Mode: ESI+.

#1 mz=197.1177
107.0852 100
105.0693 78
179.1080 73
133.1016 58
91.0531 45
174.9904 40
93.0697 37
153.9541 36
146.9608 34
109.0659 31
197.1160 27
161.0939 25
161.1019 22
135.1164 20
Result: Ion formula C11H17O3+; adduct and structure open. A better scan would help confirm this. Retention 6.4 min.

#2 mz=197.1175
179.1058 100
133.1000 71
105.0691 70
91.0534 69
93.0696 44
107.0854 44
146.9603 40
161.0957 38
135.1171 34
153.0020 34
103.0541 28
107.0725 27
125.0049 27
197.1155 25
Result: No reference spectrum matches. No confident formula. Mass differences fit 2 H2O to 161.0957. Fragments with one fitting formula: 135.1171 C10H15+, 107.0854 C8H11+, 105.0691 C8H9+, 93.0696 C7H9+, 91.0534 C7H7+. Commonly read as 91.0534 (benzyl or tropylium), though other structures fit. Retention 6.2 min.

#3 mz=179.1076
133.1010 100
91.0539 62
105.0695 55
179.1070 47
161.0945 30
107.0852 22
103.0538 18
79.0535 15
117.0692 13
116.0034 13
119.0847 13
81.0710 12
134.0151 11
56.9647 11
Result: Likely formula C11H14O2 ([M+H]+, ion C11H15O2+). Retention 6.0 min.
Annotated peaks: 79.0535: C6H7+ | 91.0539: C7H7+ (C4H8O2 lost) | 103.0538: C8H7+ (C3H8O2 lost) | 105.0695: C8H9+ (C3H6O2 lost) | 107.0852: C8H11+ (C3H4O2 lost) | 117.0692: C9H9+ (C2H6O2 lost) | 119.0847: C9H11+ (C2H4O2 lost) | 133.1010: C10H13+ (CH2O2 lost) | 179.1070: C11H15O2+ (precursor)

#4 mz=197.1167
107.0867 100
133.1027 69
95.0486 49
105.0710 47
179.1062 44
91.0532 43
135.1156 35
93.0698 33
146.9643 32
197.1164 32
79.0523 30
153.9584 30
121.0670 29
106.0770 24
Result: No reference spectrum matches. No confident formula. Mass differences fit H2O to 179.1062. Fragments with one fitting formula: 93.0698 C7H9+. Retention 6.5 min.

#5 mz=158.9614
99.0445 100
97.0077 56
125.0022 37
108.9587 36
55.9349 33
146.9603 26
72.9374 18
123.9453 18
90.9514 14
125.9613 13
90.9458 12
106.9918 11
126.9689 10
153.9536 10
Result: Probably not a sample metabolite as such: iron adduct ion, FeC3H5NO3+. Retention 6.1 min.

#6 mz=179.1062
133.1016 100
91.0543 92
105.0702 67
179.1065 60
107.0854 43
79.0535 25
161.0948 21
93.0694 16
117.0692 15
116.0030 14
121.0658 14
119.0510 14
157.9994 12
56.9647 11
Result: Likely formula C11H14O2 ([M+H]+, ion C11H15O2+). Retention 6.0 min.
Annotated peaks: 79.0535: C6H7+ | 91.0543: C7H7+ (C4H8O2 lost) | 93.0694: C7H9+ (C4H6O2 lost) | 105.0702: C8H9+ (C3H6O2 lost) | 107.0854: C8H11+ (C3H4O2 lost) | 117.0692: C9H9+ (C2H6O2 lost) | 133.1016: C10H13+ (CH2O2 lost) | 179.1065: C11H15O2+ (precursor)

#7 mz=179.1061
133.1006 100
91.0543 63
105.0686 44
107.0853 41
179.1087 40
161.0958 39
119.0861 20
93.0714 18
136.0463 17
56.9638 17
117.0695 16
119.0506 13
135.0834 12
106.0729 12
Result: Likely formula C11H14O2 ([M+H]+, ion C11H15O2+). Retention 6.0 min.
Annotated peaks: 91.0543: C7H7+ (C4H8O2 lost) | 107.0853: C8H11+ (C3H4O2 lost) | 117.0695: C9H9+ (C2H6O2 lost) | 119.0861: C9H11+ (C2H4O2 lost) | 133.1006: C10H13+ (CH2O2 lost) | 161.0958: C11H13O+ (H2O lost) | 179.1087: C11H15O2+ (precursor)

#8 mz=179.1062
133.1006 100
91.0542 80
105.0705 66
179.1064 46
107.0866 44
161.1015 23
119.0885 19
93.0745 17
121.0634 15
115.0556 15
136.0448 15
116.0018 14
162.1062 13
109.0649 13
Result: Ion formula C11H15O2+; adduct and structure open. A better scan would help confirm this. Retention 6.3 min.
Annotated peaks: 91.0542: C7H7+ (C4H8O2 lost) | 105.0705: C8H9+ (C3H6O2 lost) | 109.0649: C7H9O+ (C4H6O lost) | 133.1006: C10H13+ (CH2O2 lost) | 179.1064: C11H15O2+ (precursor)
Possible structures (probability): 0.12 1-hydroxy-4a-methyl-1,5,8,8a-tetrahydronaphthalen-2-one, CC12C=CC(=O)C(O)C1CC=CC2 as [M+H]+ | 0.08 Loliolide, CC1(C)CC(O)CC2(C)OC(=O)C=C12 as [M+H-H2O]+ | 0.05 4a,7-dimethyl-6,8a-dihydro-5H-chromen-2-one, CC1=CC2OC(=O)C=CC2(C)CC1 as [M+H]+ | 0.75 other

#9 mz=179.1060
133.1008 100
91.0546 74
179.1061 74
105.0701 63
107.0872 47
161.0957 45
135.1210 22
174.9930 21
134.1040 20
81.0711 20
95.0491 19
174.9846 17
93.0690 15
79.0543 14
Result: Likely formula C11H14O2 ([M+H]+, ion C11H15O2+). Retention 6.3 min.
Annotated peaks: 79.0543: C6H7+ | 91.0546: C7H7+ (C4H8O2 lost) | 93.0690: C7H9+ (C4H6O2 lost) | 95.0491: C6H7O+ (C5H8O lost) | 105.0701: C8H9+ (C3H6O2 lost) | 133.1008: C10H13+ (CH2O2 lost) | 161.0957: C11H13O+ (H2O lost) | 179.1061: C11H15O2+ (precursor)

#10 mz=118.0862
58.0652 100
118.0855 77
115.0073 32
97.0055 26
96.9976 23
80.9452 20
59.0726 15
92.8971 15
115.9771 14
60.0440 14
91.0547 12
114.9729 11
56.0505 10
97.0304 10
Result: Ion formula C5H12NO2+; adduct and structure open. Retention 6.1 min.

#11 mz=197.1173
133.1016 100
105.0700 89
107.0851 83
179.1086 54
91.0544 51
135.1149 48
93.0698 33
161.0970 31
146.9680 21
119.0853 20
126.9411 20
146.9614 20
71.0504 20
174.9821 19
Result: Tentatively Loliolide, CC1(C)CC(O)CC2(C)OC(=O)C=C12 (C11H16O3, [M+H]+). A better scan would help confirm this. Retention 6.4 min.
Annotated peaks: 91.0544: C7H7+ | 93.0698: C7H9+ | 105.0700: C8H9+ (C3H8O3 lost) | 107.0851: C8H11+ (C3H6O3 lost) | 119.0853: C9H11+ (C2H6O3 lost) | 133.1016: C10H13+ (CH2O2 + H2O lost) | 161.0970: C11H13O+ (2 H2O lost)
Possible structures for C11H16O3 [M+H]+ (probability): 0.54 Loliolide, CC1(C)CC(O)CC2(C)OC(=O)C=C12 | 0.46 other

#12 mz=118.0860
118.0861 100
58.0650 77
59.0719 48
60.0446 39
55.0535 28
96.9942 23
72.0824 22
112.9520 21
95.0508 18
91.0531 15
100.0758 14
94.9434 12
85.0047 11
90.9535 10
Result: Ion formula C5H12NO2+; adduct and structure open. Retention 6.2 min.

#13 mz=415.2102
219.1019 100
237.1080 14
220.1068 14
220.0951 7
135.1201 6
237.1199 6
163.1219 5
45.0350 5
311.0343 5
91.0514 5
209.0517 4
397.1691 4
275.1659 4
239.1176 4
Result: Ion formula probably C22H32NaO6+. A better scan would help confirm this. Retention 6.3 min.
Annotated peaks: 219.1019: C13H15O3+

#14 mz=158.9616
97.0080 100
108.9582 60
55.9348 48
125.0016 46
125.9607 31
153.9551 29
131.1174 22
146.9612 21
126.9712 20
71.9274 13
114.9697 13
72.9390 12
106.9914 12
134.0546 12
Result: Reads as inorganic or metal-containing ion. Retention 6.4 min.

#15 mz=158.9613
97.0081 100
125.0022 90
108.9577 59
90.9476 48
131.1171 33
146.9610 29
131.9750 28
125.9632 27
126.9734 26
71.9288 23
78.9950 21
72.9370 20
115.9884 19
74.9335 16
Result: Reads as inorganic or metal-containing ion. Retention 6.4 min.

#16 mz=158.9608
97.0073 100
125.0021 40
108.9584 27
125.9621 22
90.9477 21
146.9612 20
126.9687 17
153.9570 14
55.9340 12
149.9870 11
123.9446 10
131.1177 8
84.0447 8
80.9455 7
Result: Reads as inorganic or metal-containing ion. Retention 6.4 min.

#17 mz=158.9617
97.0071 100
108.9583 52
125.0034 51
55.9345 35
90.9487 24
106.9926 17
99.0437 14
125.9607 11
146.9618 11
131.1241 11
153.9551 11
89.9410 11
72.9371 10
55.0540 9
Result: Reads as inorganic or metal-containing ion. Retention 6.2 min.

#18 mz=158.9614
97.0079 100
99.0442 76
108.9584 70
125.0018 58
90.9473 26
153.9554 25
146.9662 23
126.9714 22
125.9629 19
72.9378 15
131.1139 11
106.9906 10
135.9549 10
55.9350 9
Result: Probably not a sample metabolite as such: iron adduct ion, FeC3H5NO3+. Retention 6.1 min.

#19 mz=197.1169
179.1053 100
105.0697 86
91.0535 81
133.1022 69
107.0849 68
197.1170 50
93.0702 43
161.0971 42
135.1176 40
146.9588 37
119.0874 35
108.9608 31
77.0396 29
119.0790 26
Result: Ion formula C11H17O3+; adduct and structure open. Retention 6.5 min.

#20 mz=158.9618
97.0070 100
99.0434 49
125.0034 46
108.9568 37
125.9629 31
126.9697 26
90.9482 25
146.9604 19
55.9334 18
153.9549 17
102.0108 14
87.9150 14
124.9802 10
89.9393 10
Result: Probably not a sample metabolite as such: iron adduct ion, FeC3H5NO3+. Retention 6.1 min.

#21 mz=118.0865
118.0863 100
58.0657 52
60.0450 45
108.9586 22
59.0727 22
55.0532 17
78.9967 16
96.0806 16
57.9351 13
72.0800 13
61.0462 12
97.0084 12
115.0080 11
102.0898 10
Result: Ion formula probably C5H12NO2+. Retention 6.1 min.

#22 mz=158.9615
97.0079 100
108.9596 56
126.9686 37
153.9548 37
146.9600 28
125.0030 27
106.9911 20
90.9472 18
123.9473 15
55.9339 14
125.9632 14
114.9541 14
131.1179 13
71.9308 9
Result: Reads as inorganic or metal-containing ion. Retention 6.5 min.

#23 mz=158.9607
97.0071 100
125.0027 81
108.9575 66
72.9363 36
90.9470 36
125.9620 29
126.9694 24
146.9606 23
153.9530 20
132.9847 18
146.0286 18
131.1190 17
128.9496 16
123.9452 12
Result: Reads as inorganic or metal-containing ion. Retention 6.6 min.

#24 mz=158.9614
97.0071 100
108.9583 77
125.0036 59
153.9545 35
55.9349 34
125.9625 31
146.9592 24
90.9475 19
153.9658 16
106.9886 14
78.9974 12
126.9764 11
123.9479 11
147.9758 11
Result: Reads as inorganic or metal-containing ion. Retention 6.5 min.

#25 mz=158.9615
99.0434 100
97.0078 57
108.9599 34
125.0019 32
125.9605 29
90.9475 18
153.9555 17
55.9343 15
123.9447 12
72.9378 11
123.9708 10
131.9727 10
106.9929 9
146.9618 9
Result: Probably not a sample metabolite as such: iron adduct ion, FeC3H5NO3+. Retention 6.1 min.

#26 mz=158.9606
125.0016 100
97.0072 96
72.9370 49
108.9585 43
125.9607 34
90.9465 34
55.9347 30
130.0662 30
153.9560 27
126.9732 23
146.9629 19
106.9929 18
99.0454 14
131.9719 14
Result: Reads as inorganic or metal-containing ion. Retention 6.2 min.

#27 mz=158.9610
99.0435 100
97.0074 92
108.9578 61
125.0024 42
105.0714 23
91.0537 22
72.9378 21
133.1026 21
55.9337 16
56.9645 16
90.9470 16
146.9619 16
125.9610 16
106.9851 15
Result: Probably not a sample metabolite as such: iron adduct ion, FeC3H5NO3+. Retention 6.0 min.

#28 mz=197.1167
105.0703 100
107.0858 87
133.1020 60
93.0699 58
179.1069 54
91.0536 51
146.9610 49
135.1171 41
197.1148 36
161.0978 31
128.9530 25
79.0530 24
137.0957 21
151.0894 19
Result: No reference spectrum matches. No confident formula. Mass differences fit H2O to 179.1069, C2H4O2 to 137.0957, CH2O2 + H2O to 133.1020. Fragments with one fitting formula: 135.1171 C10H15+, 133.1020 C10H13+, 107.0858 C8H11+, 105.0703 C8H9+, 93.0699 C7H9+, 91.0536 C7H7+. Commonly read as 91.0536 (benzyl or tropylium), though other structures fit. Retention 6.2 min.

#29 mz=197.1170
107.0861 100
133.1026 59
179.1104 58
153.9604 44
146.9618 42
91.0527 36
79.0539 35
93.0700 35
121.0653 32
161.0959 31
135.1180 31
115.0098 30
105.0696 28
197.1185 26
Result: Tentatively Loliolide, CC1(C)CC(O)CC2(C)OC(=O)C=C12 (C11H16O3, [M+H]+). Much of the strong signal is not assigned to this ion. Retention 6.6 min.

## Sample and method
Organism or sample type: Dictyotales
Mass spectrometer: UHPLC-ESI-MS qTof
Preparation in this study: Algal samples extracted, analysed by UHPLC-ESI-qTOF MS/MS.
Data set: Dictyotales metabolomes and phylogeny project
